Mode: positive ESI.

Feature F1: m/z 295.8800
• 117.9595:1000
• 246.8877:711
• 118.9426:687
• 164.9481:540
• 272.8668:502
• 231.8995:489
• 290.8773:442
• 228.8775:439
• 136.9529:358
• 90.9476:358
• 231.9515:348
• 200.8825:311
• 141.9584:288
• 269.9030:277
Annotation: Likely inorganic or metal-containing ion. Observed at 11.9 min.

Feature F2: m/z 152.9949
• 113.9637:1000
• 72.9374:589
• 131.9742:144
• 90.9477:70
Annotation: Likely inorganic or metal-containing ion. Observed at 12.0 min.

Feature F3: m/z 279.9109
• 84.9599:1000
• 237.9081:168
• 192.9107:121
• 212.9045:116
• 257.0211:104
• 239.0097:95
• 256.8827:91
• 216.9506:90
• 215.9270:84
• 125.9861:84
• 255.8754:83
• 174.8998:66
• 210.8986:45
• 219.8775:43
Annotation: Likely inorganic or metal-containing ion. Observed at 12.0 min.

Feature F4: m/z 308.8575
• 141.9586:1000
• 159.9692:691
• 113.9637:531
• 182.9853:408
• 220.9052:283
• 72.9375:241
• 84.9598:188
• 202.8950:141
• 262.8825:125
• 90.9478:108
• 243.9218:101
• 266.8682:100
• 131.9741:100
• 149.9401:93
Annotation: Likely inorganic or metal-containing ion. Observed at 12.0 min.

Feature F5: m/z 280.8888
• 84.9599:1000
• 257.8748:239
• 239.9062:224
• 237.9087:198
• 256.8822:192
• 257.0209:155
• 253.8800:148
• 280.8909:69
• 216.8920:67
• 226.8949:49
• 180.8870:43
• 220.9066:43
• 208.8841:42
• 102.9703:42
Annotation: Likely inorganic or metal-containing ion. Observed at 12.3 min.

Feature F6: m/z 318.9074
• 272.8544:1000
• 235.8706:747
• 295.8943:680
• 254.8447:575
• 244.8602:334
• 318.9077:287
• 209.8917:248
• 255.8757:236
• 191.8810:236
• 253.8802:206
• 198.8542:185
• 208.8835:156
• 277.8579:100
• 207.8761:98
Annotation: Likely inorganic or metal-containing ion. Observed at 12.3 min.

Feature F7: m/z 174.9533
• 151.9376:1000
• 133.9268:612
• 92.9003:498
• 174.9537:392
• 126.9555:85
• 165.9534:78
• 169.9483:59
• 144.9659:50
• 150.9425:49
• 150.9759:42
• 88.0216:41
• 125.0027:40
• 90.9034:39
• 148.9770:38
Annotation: Likely inorganic or metal-containing ion. Observed at 12.3 min.

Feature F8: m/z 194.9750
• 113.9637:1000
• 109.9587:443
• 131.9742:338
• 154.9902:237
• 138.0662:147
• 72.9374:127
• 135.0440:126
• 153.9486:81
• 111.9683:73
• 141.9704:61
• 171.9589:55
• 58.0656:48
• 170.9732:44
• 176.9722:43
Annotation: Likely inorganic or metal-containing ion. Observed at 12.4 min.

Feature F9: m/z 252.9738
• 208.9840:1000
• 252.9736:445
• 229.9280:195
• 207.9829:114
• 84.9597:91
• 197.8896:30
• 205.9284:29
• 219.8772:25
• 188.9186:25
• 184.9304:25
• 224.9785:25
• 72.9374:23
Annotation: Likely inorganic or metal-containing ion. Observed at 12.4 min.

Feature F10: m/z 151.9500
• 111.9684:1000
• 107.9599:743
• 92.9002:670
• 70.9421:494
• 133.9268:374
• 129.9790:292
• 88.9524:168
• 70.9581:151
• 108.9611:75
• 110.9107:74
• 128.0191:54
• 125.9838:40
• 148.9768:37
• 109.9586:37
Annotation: Likely inorganic or metal-containing ion. Observed at 12.5 min.

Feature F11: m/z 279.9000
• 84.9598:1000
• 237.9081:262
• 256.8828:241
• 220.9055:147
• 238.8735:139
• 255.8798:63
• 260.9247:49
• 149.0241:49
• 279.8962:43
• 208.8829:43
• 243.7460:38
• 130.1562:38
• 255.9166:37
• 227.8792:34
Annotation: Likely inorganic or metal-containing ion. Observed at 12.5 min.

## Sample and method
Acquired on: Q Exactive
Run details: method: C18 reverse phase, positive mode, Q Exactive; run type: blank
Dataset: ONR Primary - plasma
